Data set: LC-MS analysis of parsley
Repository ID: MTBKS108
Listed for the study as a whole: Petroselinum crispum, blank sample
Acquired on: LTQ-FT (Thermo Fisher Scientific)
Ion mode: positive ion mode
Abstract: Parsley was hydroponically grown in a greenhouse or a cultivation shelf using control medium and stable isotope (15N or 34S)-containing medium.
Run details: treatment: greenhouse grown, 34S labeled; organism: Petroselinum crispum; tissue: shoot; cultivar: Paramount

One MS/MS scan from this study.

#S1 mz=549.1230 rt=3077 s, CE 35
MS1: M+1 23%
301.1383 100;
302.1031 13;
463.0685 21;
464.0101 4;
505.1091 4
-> Ion formula C25H25O14+; adduct and structure open. This scan alone may not settle the call. Much of the strong signal is not assigned to this ion.
